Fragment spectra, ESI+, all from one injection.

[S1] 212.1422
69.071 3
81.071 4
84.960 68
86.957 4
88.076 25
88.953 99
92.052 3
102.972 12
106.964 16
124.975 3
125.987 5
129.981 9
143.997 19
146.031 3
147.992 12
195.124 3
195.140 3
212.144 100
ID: Best ion formula, uncertain: C13H19NNa+. Another ion of the same compound would help confirm this. Some main peaks are unassigned, so the spectrum may be mixed. Eluted at 6.1 min.

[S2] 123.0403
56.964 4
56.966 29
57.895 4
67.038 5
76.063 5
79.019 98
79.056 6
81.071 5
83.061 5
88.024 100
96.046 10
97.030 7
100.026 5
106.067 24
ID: No confident formula. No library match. Eluted at 6.1 min.

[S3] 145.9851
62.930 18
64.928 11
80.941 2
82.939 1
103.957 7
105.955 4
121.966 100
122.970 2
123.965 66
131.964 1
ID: Likely inorganic or metal-containing ion. Eluted at 6.1 min.

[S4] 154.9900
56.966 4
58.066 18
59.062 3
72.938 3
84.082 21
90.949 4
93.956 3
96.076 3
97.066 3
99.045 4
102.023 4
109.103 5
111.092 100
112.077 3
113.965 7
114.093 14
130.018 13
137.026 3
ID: No confident formula. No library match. Eluted at 6.1 min.

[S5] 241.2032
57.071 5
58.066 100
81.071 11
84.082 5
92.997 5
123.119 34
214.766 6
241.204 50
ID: Small ions: 84.082 C5H10N+, 58.066 C3H8N+. Candidate ion formulas, none certain: C12H25N4O+ 0.36. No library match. Eluted at 6.1 min.

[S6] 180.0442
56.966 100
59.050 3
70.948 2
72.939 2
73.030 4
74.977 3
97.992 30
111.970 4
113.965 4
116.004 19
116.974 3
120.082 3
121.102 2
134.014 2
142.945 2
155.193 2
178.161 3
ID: Reads as calcium adduct ion (CaC6H10N3O+). Eluted at 6.2 min.

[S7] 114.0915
55.055 2 C4H7+ (loss of C2H5NO)
62.025 1
69.046 6
69.068 1
69.071 5 C5H9+ (loss of CH3NO)
70.066 6 C4H8N+ (loss of C2H4O)
71.030 30
71.050 1
72.029 2
72.082 13 C4H10N+ (loss of C2H2O)
74.097 25
79.056 5 C6H7+ (loss of H2O + NH3)
80.035 14
81.034 1
96.081 8 C6H10N+ (loss of H2O)
97.066 1
98.098 1
114.092 100 precursor
ID: C6H12NO+; most likely C6H11NO as [M+H]+. No structure assigned. Eluted at 6.2 min.
Possible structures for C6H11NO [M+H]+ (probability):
- Caprolactam, OC1=NCCCCC1: 39%
- azepan-4-one, O=C1CCCNCC1: 3%
- 2-Acetylpyrrolidine, CC(=O)C1CCCN1: 3%
- none of these: 55%

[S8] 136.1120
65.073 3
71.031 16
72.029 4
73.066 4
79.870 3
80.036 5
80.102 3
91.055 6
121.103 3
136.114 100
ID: The ion is C9H14N+. Eluted at 6.2 min.

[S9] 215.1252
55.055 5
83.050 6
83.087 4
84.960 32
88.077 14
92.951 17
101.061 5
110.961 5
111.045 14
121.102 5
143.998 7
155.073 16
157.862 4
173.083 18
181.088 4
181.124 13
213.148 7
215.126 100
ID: No confident formula. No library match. Eluted at 6.2 min.

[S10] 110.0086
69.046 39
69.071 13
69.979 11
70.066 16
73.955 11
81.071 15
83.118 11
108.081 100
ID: No confident formula. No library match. Eluted at 6.2 min.

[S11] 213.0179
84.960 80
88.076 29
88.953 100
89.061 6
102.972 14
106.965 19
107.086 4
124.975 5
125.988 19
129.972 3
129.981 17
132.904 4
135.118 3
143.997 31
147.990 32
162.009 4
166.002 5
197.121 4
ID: Small ions: 89.061 C4H9O2+. No confident formula. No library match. Eluted at 6.2 min.

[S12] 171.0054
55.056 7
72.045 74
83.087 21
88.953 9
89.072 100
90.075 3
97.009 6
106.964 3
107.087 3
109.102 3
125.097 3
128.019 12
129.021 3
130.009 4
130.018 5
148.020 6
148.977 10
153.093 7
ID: No confident formula. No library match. Eluted at 6.2 min.

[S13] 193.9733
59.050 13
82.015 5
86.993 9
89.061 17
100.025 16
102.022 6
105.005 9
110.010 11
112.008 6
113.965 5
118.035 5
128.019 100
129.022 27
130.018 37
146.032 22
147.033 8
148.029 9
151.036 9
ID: No confident formula. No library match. Eluted at 6.2 min.

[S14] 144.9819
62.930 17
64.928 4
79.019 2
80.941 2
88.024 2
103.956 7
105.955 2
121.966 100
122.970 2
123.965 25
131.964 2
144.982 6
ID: Likely inorganic or metal-containing ion. Eluted at 6.2 min.

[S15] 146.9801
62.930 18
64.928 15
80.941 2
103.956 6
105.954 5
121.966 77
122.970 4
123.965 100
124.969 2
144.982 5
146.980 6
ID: Likely inorganic or metal-containing ion. Eluted at 6.3 min.

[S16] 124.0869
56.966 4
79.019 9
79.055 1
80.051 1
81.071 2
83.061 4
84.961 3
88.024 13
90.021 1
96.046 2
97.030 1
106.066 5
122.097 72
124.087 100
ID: Small ions: 83.061 C4H7N2+. No confident formula. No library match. Eluted at 6.3 min.

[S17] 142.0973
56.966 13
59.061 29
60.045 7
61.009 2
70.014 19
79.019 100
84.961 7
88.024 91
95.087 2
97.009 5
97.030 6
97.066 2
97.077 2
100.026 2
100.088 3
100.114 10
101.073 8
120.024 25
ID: C6H12N3O+; most likely C6H11N3O as [M+H]+. No structure assigned. Some main peaks are unassigned, so the spectrum may be mixed. Eluted at 6.3 min.

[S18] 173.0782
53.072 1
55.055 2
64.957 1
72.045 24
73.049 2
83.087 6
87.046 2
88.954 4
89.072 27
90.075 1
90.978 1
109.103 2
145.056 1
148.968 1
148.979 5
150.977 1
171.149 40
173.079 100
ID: Best ion formula, uncertain: C6H14NaO4+. Another ion of the same compound would help confirm this. Eluted at 6.4 min.

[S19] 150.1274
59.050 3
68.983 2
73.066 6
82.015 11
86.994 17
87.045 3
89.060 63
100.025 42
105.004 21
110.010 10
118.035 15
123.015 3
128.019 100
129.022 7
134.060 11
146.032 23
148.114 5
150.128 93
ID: No confident formula. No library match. Eluted at 6.4 min.

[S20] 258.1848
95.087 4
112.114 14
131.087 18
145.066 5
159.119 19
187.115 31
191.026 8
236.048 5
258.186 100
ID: Best ion formula, uncertain: C17H24NO+. Another ion of the same compound would help confirm this. Eluted at 6.4 min.

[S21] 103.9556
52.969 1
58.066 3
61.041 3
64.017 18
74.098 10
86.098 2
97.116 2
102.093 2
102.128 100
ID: No confident formula. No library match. Eluted at 6.4 min.

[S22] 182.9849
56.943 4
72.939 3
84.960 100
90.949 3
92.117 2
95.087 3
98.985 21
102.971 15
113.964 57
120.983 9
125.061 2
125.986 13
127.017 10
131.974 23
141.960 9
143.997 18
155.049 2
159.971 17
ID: Likely inorganic or metal-containing ion. A better scan would help confirm this. Eluted at 6.4 min.

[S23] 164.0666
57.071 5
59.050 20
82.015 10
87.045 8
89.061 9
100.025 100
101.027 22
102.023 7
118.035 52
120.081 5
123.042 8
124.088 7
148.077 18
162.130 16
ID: Reads as magnesium adduct ion (MgC6H10N3O+). A better scan would help confirm this. Eluted at 6.5 min.

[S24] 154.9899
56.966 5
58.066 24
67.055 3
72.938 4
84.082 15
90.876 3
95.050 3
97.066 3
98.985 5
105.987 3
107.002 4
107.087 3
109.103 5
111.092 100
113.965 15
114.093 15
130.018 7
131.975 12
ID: No confident formula. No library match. Eluted at 6.5 min.

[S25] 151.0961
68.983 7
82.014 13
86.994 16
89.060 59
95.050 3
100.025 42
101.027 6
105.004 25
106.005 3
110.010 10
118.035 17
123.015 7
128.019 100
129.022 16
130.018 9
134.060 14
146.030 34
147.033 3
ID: The ion is C6H15O4+. Some main peaks are unassigned, so the spectrum may be mixed. Eluted at 6.5 min.

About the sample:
Organism listed for the study: Law enforcement seizures, Powder
Sample: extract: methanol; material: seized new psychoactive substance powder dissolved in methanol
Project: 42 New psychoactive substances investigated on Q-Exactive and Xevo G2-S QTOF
